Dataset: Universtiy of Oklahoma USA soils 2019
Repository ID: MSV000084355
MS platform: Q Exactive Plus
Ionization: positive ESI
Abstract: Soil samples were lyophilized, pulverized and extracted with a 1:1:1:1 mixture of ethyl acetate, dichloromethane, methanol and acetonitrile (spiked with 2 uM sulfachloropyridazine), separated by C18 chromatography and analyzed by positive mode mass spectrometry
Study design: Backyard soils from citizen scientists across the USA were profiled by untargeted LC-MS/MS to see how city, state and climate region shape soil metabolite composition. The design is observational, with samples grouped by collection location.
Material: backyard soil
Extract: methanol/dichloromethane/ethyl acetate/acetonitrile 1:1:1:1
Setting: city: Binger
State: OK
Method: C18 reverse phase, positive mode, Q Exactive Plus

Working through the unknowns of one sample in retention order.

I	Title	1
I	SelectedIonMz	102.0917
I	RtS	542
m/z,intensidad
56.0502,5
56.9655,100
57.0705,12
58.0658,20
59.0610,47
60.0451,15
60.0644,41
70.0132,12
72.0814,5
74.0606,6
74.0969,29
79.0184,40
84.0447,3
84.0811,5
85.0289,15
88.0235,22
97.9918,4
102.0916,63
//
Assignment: Ion formula C5H12NO+; adduct and structure open.

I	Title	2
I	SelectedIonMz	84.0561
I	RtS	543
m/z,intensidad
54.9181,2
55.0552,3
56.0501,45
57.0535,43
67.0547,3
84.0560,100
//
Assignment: By mass alone: 67.0547 C5H7+, 56.0501 C3H6N+, 55.0552 C4H7+. Formula: undetermined. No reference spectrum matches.

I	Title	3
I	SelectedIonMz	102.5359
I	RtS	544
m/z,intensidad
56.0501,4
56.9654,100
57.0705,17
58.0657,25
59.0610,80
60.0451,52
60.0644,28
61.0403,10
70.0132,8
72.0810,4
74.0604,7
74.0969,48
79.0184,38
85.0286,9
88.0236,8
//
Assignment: Formula: undetermined. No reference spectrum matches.

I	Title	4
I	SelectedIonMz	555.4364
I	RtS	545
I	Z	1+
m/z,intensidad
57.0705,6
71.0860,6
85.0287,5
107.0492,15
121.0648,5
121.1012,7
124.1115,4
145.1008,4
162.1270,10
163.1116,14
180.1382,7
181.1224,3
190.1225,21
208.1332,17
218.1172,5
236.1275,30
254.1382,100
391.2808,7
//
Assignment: Tentative composition C31H59N2O6+. Confidence 0.57.
Assigned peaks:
57.0705 = C4H9+
71.0860 = C5H11+
85.0287 = C4H5O2+
107.0492 = C7H7O+
121.0648 = C8H9O+
121.1012 = C9H13+
124.1115 = C8H14N+
145.1008 = C11H13+
162.1270 = C11H16N+
163.1116 = C11H15O+
180.1382 = C11H18NO+
190.1225 = C12H16NO+
208.1332 = C12H18NO2+
218.1172 = C13H16NO2+
236.1275 = C13H18NO3+
254.1382 = C13H20NO4+
391.2808 = C19H39N2O6+

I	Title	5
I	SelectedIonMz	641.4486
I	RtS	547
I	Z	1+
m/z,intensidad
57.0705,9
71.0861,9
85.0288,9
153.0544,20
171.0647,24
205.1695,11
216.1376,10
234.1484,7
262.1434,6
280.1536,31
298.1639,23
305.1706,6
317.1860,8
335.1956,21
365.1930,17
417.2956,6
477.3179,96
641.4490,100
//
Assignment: By mass alone: 85.0288 C4H5O2+, 71.0861 C5H11+, 57.0705 C4H9+. Formula: undetermined. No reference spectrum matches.

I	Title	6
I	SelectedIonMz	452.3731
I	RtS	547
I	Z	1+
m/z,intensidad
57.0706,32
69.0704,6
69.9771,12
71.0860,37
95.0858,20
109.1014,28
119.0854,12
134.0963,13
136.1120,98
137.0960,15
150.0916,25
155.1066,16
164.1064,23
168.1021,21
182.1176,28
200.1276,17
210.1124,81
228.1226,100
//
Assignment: Tentative composition C27H50NO4+. Class: Fatty Acyls. Confidence 0.76.
Assigned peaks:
57.0706 = C4H9+
69.0704 = C5H9+
71.0860 = C5H11+
95.0858 = C7H11+
109.1014 = C8H13+
119.0854 = C9H11+
134.0963 = C9H12N+
136.1120 = C9H14N+
137.0960 = C9H13O+
150.0916 = C9H12NO+
155.1066 = C9H15O2+
164.1064 = C10H14NO+
168.1021 = C9H14NO2+
182.1176 = C10H16NO2+
200.1276 = C10H18NO3+
210.1124 = C11H16NO3+
228.1226 = C11H18NO4+

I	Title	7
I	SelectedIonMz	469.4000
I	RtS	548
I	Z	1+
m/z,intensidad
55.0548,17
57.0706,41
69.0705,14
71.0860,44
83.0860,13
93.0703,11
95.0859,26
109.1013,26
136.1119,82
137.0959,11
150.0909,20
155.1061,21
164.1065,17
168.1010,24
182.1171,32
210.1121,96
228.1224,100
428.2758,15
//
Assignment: Tentative composition C27H53N2O4+. Confidence 0.56.
Assigned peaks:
55.0548 = C4H7+
57.0706 = C4H9+
69.0705 = C5H9+
71.0860 = C5H11+
83.0860 = C6H11+
93.0703 = C7H9+
95.0859 = C7H11+
109.1013 = C8H13+
136.1119 = C9H14N+
137.0959 = C9H13O+
150.0909 = C9H12NO+
155.1061 = C9H15O2+
164.1065 = C10H14NO+
168.1010 = C9H14NO2+
182.1171 = C10H16NO2+
210.1121 = C11H16NO3+
228.1224 = C11H18NO4+

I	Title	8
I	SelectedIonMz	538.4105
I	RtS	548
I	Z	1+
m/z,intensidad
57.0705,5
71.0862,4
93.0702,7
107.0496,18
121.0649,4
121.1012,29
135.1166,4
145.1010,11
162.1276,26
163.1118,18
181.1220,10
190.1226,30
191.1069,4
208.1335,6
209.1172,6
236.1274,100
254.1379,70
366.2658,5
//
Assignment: Tentative formulas, best first: C31H56NO6+, score 0.77. Assuming C31H56NO6+: main product ions: 366.2658 C21H36NO4+, 254.1379 C13H20NO4+, 236.1274 C13H18NO3+, 209.1172 C12H17O3+, 208.1335 C12H18NO2+, 191.1069 C12H15O2+, 190.1226 C12H16NO+, 181.1220 C11H17O2+, 163.1118 C11H15O+, 162.1276 C11H16N+, 145.1010 C11H13+, 135.1166 C10H15+, 121.1012 C9H13+, 121.0649 C8H9O+, 107.0496 C7H7O+, 93.0702 C7H9+, 71.0862 C5H11+, 57.0705 C4H9+. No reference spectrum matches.

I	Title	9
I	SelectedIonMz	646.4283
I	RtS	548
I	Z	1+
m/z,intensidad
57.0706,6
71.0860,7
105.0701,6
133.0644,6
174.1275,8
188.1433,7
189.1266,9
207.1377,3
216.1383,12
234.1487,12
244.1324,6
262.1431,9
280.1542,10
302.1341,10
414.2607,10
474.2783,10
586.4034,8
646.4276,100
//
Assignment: Likely formula C35H61NO8 ([M+Na]+, ion C35H61NNaO8+). This scan alone may not settle the call. Confidence 0.70.
Assigned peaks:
57.0706 = C4H9+
71.0860 = C5H11+
105.0701 = C8H9+
133.0644 = C9H9O+
174.1275 = C12H16N+
188.1433 = C13H18N+
207.1377 = C13H19O2+
216.1383 = C14H18NO+
234.1487 = C14H20NO2+
414.2607 = C23H37NNaO4+
646.4276 = C35H61NNaO8+ (precursor)

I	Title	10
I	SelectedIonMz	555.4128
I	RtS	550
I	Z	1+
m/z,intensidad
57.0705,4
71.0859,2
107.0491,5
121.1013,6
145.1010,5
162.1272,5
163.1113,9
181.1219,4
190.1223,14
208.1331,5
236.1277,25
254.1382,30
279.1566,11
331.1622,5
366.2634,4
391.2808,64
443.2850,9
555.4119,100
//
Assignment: By mass alone: 145.1010 C11H13+, 121.1013 C9H13+, 57.0705 C4H9+. Formula: undetermined. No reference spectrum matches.

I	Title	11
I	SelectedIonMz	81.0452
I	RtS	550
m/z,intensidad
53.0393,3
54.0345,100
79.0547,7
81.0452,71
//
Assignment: Likely formula C4H4N2 ([M+H]+, ion C4H5N2+). Confidence 0.75.
Ranked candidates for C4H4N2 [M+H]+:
Pyrazine, c1cnccn1 22%
Pyrimidine, c1cncnc1 16%
Pyridazine, c1ccnnc1 5%
other 57%
Assigned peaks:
54.0345 = C3H4N+ (loss of HCN)
81.0452 = C4H5N2+ (precursor)

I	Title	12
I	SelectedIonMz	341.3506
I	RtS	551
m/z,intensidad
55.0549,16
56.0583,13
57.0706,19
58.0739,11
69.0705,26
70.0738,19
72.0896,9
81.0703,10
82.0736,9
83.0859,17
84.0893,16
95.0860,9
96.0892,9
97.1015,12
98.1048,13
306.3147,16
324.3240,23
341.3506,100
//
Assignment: Mass differences fit NH3 to 324.3240, H2O + NH3 to 306.3147. By mass alone: 97.1015 C7H13+, 95.0860 C7H11+, 83.0859 C6H11+, 81.0703 C6H9+, 69.0705 C5H9+, 57.0706 C4H9+, 55.0549 C4H7+. Formula: undetermined. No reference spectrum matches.

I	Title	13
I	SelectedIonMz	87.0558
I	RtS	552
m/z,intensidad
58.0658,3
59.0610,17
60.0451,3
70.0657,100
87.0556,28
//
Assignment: Tentative composition C3H7N2O+. The call may need more than this one scan.

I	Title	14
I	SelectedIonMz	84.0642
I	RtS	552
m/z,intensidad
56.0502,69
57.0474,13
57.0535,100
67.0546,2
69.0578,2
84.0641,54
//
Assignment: Mass differences fit HCN to 57.0535. Formula: undetermined. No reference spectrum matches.

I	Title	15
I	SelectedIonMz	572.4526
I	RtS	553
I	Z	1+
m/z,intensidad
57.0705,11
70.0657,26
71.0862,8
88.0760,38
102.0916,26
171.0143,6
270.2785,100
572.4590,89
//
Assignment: Tentative formulas, best first: C32H62NO7+, score 0.75. Assuming C32H62NO7+: assigned ions: 270.2785 C17H36NO+, 102.0916 C5H12NO+, 88.0760 C4H10NO+, 71.0862 C5H11+, 70.0657 C4H8N+, 57.0705 C4H9+. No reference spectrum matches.

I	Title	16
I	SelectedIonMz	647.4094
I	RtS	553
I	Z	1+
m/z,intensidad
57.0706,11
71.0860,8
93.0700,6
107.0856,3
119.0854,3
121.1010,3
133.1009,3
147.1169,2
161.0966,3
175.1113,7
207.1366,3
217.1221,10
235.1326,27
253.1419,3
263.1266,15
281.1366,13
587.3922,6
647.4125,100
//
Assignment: Tentative composition C35H60NaO9+. This scan alone may not settle the call. Confidence 0.72.
Assigned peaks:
57.0706 = C4H9+
71.0860 = C5H11+
93.0700 = C7H9+
107.0856 = C8H11+
119.0854 = C9H11+
121.1010 = C9H13+
133.1009 = C10H13+
147.1169 = C11H15+
161.0966 = C11H13O+
175.1113 = C12H15O+
207.1366 = C11H20NaO2+
217.1221 = C14H17O2+
235.1326 = C14H19O3+
253.1419 = C12H22NaO4+
281.1366 = C13H22NaO5+
587.3922 = C33H56NaO7+ (loss of C2H4O2)
647.4125 = C35H60NaO9+ (precursor)

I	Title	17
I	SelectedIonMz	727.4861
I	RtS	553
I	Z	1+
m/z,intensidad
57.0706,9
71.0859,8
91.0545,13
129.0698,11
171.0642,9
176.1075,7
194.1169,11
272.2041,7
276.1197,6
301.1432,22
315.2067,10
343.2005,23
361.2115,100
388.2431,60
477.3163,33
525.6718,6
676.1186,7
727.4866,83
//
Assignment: By mass alone: 129.0698 C10H9+, 91.0545 C7H7+, 71.0859 C5H11+, 57.0706 C4H9+. Tentative formulas, best first: C40H68N2NaO8+, score 0.10. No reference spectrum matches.

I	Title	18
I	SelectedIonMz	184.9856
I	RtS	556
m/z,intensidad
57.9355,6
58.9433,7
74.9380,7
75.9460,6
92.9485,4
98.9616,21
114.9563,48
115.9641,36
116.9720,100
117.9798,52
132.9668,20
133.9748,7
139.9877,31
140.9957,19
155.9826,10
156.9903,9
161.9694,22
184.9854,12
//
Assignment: Reads as inorganic or metal-containing ion. Confidence 0.80.

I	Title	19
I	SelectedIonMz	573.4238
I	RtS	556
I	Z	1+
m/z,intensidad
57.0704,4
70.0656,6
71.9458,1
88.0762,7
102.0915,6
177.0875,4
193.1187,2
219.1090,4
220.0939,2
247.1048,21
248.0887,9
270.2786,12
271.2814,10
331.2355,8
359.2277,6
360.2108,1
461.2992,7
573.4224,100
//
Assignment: Tentative composition C32H58N2NaO5+. Another ion of the same compound would help confirm this. Confidence 0.71.
Assigned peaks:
57.0704 = C4H9+
70.0656 = C4H8N+
88.0762 = C4H10NO+
102.0915 = C5H12NO+
177.0875 = C6H13N2O4+
193.1187 = C7H17N2O4+
220.0939 = C10H15NNaO3+
247.1048 = C11H16N2NaO3+
248.0887 = C11H15NNaO4+
270.2786 = C17H36NO+
331.2355 = C18H32N2NaO2+
461.2992 = C24H42N2NaO5+
573.4224 = C32H58N2NaO5+ (precursor)

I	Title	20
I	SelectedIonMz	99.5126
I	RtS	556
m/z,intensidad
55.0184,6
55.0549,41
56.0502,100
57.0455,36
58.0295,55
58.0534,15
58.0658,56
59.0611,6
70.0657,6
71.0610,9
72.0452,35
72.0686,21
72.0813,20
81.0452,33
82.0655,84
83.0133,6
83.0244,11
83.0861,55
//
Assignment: Formula: undetermined. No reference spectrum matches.

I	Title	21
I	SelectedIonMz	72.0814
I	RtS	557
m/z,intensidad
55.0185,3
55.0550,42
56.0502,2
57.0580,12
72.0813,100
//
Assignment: Tentative composition C4H10N+. Confidence 0.87.
Assigned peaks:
55.0550 = C4H7+ (loss of NH3)
72.0813 = C4H10N+ (precursor)

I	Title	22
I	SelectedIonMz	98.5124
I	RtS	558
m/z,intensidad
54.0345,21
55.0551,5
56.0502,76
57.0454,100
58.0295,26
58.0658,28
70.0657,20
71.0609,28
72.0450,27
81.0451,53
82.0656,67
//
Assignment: Formula: undetermined. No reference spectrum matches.

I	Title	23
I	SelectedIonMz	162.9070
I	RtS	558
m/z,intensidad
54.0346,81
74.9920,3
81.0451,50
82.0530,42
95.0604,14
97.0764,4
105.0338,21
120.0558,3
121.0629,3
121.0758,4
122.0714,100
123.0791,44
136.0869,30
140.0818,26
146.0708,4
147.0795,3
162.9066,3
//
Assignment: Formula: undetermined. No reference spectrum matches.

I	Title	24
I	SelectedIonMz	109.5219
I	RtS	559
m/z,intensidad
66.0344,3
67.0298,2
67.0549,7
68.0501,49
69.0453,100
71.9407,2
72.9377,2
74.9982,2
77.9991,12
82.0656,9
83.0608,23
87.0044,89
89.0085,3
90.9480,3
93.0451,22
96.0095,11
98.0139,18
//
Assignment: Formula: undetermined. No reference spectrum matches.

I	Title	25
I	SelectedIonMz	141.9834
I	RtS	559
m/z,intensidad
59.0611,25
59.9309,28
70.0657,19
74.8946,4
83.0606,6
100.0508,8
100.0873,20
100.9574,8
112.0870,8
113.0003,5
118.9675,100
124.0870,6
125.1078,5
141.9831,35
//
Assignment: Formula: undetermined. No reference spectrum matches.
